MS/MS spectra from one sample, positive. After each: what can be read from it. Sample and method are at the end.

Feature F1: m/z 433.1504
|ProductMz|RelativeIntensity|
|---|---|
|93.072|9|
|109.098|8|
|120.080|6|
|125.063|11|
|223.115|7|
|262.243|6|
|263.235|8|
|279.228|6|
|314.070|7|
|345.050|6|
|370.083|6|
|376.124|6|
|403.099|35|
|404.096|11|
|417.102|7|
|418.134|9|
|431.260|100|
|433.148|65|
The ion is C22H25O9+. This scan alone may not settle the call. Eluted at 4.9 min.

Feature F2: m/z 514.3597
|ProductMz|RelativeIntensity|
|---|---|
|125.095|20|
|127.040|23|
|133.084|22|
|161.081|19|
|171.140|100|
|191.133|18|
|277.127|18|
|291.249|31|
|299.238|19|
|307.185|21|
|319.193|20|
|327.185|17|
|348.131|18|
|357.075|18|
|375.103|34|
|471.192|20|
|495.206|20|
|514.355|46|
The ion is C24H52NO10+. This scan alone may not settle the call. Some main peaks are unassigned, so the spectrum may be mixed. Eluted at 5.0 min.

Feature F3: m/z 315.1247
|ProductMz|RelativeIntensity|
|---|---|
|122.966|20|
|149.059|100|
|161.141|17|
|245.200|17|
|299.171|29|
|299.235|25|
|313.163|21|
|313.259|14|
Ion formula probably C18H19O5+. This scan alone may not settle the call. Some main peaks are unassigned, so the spectrum may be mixed. Eluted at 4.4 min.

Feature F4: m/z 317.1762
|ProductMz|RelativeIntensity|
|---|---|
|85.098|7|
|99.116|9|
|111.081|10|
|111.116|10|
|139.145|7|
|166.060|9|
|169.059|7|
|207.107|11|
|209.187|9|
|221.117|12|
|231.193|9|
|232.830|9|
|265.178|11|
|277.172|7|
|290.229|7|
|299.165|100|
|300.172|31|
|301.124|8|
Neutral losses: H2O to 299.165. Formula candidates: C19H25O4+ (score 0.69, explains 50%). Top candidate: [M+H]+ of C19H24O4. Under C19H25O4+: fragments: 299.165 C19H23O3+, 221.117 C13H17O3+, 111.116 C8H15+, 111.081 C7H11O+, 99.116 C7H15+. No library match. Eluted at 4.7 min.

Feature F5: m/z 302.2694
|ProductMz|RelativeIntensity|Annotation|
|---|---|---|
|84.092|8||
|109.097|5||
|121.098|6||
|171.178|7||
|227.198|5||
|234.231|6||
|236.236|14|C16H30N+ loss of CH6O3|
|237.235|5||
|246.215|6||
|257.191|5||
|265.244|5||
|266.249|100|C17H32NO+ loss of 2 H2O|
|267.240|10||
|268.243|5||
|283.227|6||
|284.257|32|C17H34NO2+ loss of H2O|
|285.193|11||
|302.269|20|C17H36NO3+ precursor|
Likely formula C17H35NO3 ([M+H]+, ion C17H36NO3+). Eluted at 4.8 min.
Structure candidates for C17H35NO3 [M+H]+, most likely first: 2-dodecyl-5-(hydroxymethyl)pyrrolidine-3,4-diol, CCCCCCCCCCCCC1NC(CO)C(O)C1O (0.13); 2-(hydroxymethyl)-6-undecylpiperidine-3,4-diol, CCCCCCCCCCCC1CC(O)C(O)C(CO)N1 (0.12); 5-dodecoxypiperidine-3,4-diol, CCCCCCCCCCCCOC1CNCC(O)C1O (0.06); none of these (0.69)

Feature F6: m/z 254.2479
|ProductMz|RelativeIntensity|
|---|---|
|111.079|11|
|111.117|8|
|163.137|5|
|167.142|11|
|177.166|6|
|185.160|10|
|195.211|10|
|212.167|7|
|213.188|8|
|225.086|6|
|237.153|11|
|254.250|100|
Ion formula probably C16H32NO+. May be an in-source fragment. Eluted at 4.9 min.

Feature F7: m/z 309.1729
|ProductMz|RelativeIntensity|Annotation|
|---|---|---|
|81.073|8||
|85.099|17||
|95.085|12|C7H11+|
|97.102|8|C7H13+|
|99.082|10||
|109.101|25|C8H13+|
|123.118|12|C9H15+ loss of C5H14O5S|
|147.115|10||
|173.997|10||
|183.174|100|C12H23O+ loss of C2H6O4S|
|184.177|20||
|211.177|6||
|235.074|9||
|238.213|7||
|249.017|8||
|257.184|8||
|263.162|8||
|307.176|7||
Likely formula C14H28O5S ([M+H]+, ion C14H29O5S+). This scan alone may not settle the call. Eluted at 5.0 min.
Structure candidates for C14H28O5S [M+H]+, most likely first: 2-dodecanoyloxyethanesulfonic acid, CCCCCCCCCCCC(=O)OCCS(=O)(=O)O (0.26); none of these (0.74)

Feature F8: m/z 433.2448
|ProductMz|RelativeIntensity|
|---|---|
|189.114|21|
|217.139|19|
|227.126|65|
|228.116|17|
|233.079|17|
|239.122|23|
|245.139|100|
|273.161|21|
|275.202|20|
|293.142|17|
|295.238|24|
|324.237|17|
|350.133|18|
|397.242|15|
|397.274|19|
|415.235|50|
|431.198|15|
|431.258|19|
The ion is C21H37O9+. This scan alone may not settle the call. Some main peaks are unassigned, so the spectrum may be mixed. Eluted at 4.3 min.

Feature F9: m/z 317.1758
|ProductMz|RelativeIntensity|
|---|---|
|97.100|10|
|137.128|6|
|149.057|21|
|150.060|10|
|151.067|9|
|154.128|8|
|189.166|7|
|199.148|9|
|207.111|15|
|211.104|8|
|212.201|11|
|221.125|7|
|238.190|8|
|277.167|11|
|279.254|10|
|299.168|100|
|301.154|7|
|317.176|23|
The ion is C19H25O4+. This scan alone may not settle the call. Eluted at 4.8 min.

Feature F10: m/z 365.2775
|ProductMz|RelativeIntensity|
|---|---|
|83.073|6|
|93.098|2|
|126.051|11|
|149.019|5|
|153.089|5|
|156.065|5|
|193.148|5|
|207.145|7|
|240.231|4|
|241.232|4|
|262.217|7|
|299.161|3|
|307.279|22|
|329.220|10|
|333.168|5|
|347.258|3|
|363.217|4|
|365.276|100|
The ion is C19H38N2NaO3+. This scan alone may not settle the call. Eluted at 4.7 min.

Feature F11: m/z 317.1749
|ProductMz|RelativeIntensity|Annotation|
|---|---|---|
|97.099|18||
|107.070|35|C4H11O3+|
|131.082|33||
|149.061|100|C9H9O2+ loss of C10H16O2|
|161.131|37|C12H17+ loss of C7H8O4|
|211.171|25||
|293.185|20||
|299.165|65|C19H23O3+ loss of H2O|
|300.159|25||
|302.188|13||
Ion formula probably C19H25O4+. Eluted at 4.8 min.
Structure candidates for C19H24O4 [M+H]+, most likely first: COC(=O)c1ccc(C2OC(C)(C)C3CC(=O)C(C)C2C3)cc1 (0.26); C=C1CCCC=Cc2cc(O)c(O)cc2C(=O)OC(C)CCC1 (0.03); none of these (0.71)

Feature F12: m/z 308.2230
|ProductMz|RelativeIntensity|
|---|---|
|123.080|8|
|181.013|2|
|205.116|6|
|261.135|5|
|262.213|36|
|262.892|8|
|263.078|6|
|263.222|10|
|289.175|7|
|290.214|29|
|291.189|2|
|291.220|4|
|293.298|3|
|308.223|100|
Likely formula C18H29NO3 ([M+H]+, ion C18H30NO3+). Eluted at 4.5 min.

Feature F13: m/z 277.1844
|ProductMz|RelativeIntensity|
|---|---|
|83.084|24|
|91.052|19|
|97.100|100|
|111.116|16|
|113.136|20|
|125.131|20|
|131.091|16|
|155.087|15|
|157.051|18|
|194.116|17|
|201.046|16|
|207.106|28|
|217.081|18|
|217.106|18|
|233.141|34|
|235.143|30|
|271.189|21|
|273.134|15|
Ion formula probably C14H29O3S+. This scan alone may not settle the call. Some main peaks are unassigned, so the spectrum may be mixed. Eluted at 4.5 min.

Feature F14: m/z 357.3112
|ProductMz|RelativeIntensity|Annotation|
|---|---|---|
|254.248|100|C16H32NO+ loss of C4H9NO2|
|255.251|13||
|351.155|4||
|357.310|17|C20H41N2O3+ precursor|
Tentatively carboxymethyl-dimethyl-[3-(tridecanoylamino)propyl]azanium, CCCCCCCCCCCCC(=O)NCCC[N+](C)(C)CC(=O)[O-] or a related isomer (C20H40N2O3, [M+H]+). Eluted at 5.0 min.
Structure candidates for C20H40N2O3 [M+H]+, most likely first: carboxymethyl-dimethyl-[3-(tridecanoylamino)propyl]azanium, CCCCCCCCCCCCC(=O)NCCC[N+](C)(C)CC(=O)[O-] (0.63); none of these (0.37)

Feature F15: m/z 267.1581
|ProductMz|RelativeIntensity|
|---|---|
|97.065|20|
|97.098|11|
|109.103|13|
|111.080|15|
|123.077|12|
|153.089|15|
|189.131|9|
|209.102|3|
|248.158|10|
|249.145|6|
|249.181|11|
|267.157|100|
Ion formula probably C15H23O4+. Eluted at 4.6 min.

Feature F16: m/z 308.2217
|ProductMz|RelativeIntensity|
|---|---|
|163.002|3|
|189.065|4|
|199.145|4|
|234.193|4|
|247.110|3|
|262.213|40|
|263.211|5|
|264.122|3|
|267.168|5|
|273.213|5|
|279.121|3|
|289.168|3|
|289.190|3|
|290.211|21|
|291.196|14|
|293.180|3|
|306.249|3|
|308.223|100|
Ion formula probably C18H30NO3+. Eluted at 4.6 min.

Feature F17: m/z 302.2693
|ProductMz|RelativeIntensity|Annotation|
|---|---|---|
|80.053|4||
|86.061|7|C4H8NO+|
|96.091|4||
|112.072|4||
|183.176|8||
|236.236|22|C16H30N+ loss of CH6O3|
|237.238|10||
|246.220|12||
|248.233|8||
|249.230|4||
|264.234|12||
|265.233|4||
|266.247|100|C17H32NO+ loss of 2 H2O|
|267.229|15||
|267.254|14||
|284.260|44|C17H34NO2+ loss of H2O|
|285.265|4||
|302.270|19|C17H36NO3+ precursor|
A weak lead: SPB 17:1;O3, C17H35NO3, [M+H]+. Eluted at 4.8 min.

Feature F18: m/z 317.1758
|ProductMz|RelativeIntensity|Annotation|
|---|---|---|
|89.057|6||
|97.103|6||
|111.118|6|C8H15+|
|125.132|6|C9H17+ loss of C10H8O4|
|139.150|6||
|149.060|19|C9H9O2+ loss of C10H16O2|
|156.083|9||
|164.160|6||
|165.055|8|C9H9O3+ loss of C10H16O|
|193.085|7|C11H13O3+ loss of C8H12O|
|195.209|9||
|238.148|6||
|277.190|10||
|279.230|8||
|297.241|8||
|299.164|100|C19H23O3+ loss of H2O|
|300.179|19||
|317.177|58|C19H25O4+ precursor|
Ion formula probably C19H25O4+. This scan alone may not settle the call. Eluted at 4.8 min.

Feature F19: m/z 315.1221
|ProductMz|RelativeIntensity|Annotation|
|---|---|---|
|149.060|100|C9H9O2+ loss of C9H10O3|
|150.060|17||
|157.138|14||
|173.129|9||
|255.242|10||
|256.261|14||
|268.089|12||
|295.221|14||
|298.079|6||
Ion formula probably C18H19O5+. Eluted at 4.5 min.
Structure candidates for C18H18O5 [M+H]+, most likely first: Diethylene glycol dibenzoate, O=C(OCCOCCOC(=O)c1ccccc1)c1ccccc1 (0.14); none of these (0.86)

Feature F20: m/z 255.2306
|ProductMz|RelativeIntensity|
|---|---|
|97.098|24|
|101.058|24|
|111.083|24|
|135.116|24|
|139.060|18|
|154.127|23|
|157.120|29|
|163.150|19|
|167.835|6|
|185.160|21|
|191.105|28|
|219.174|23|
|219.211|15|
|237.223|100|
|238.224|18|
Likely formula C16H30O2 ([M+H]+, ion C16H31O2+). Eluted at 4.9 min.

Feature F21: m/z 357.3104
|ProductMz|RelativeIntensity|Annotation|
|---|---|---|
|179.177|2||
|254.248|100|C16H32NO+ loss of C4H9NO2|
|255.254|22||
|351.157|4||
|357.310|20|C20H41N2O3+ precursor|
Ion formula probably C20H41N2O3+. Eluted at 5.0 min.
Structure candidates for C20H40N2O3 [M+H]+, most likely first: carboxymethyl-dimethyl-[3-(tridecanoylamino)propyl]azanium, CCCCCCCCCCCCC(=O)NCCC[N+](C)(C)CC(=O)[O-] (0.50); none of these (0.50)

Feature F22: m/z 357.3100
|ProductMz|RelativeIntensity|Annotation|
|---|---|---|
|163.076|2||
|254.249|100|C16H32NO+ loss of C4H9NO2|
|255.250|17||
|256.251|2||
|296.229|3||
|357.311|11|C20H41N2O3+ precursor|
Ion formula probably C20H41N2O3+. Eluted at 4.9 min.
Structure candidates for C20H40N2O3 [M+H]+, most likely first: carboxymethyl-dimethyl-[3-(tridecanoylamino)propyl]azanium, CCCCCCCCCCCCC(=O)NCCC[N+](C)(C)CC(=O)[O-] (0.50); none of these (0.50)

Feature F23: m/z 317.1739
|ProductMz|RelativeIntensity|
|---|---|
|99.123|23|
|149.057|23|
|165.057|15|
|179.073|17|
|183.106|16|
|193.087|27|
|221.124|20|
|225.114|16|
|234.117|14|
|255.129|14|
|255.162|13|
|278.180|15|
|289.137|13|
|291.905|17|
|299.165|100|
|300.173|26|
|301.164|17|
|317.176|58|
Ion formula probably C19H25O4+. Eluted at 4.5 min.

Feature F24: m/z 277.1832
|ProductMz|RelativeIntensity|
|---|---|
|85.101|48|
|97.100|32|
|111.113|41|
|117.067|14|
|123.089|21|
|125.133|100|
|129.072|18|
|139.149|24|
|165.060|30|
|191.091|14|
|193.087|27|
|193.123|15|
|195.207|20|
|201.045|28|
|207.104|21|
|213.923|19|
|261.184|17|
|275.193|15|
Ion formula probably C14H29O3S+. Eluted at 4.5 min.

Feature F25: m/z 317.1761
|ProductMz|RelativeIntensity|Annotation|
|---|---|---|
|95.086|15|C7H11+|
|107.071|7|C4H11O3+|
|125.132|8|C9H17+ loss of C10H8O4|
|126.139|9||
|131.084|9||
|149.059|11|C9H9O2+ loss of C10H16O2|
|150.063|8||
|160.121|8||
|175.115|7||
|179.069|8|C10H11O3+ loss of C9H14O|
|182.096|9||
|185.117|6|C10H17O3+ loss of C9H8O|
|207.104|12||
|223.170|8||
|253.057|9||
|299.166|100|C19H23O3+ loss of H2O|
|300.167|14||
|317.175|64|C19H25O4+ precursor|
Ion formula probably C19H25O4+. This scan alone may not settle the call. Eluted at 4.7 min.
Structure candidates for C19H24O4 [M+H]+, most likely first: C=C(C)C1CC(C)=CC1c1c(O)cc(CCC)c(C(=O)O)c1O (0.21); none of these (0.79)

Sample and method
Sample origin: Homo sapiens
Acquired on: maXis
Preparation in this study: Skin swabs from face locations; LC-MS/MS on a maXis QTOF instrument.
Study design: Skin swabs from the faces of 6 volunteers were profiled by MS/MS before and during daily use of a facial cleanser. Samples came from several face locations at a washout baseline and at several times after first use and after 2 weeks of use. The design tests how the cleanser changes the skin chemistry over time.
Time: day 14, 24 hours after use
Treatment: Colgate facial cleanser
Material: facial skin swab
Study: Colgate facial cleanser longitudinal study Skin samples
Tags: Facial cleanser, skin, temporal
Repository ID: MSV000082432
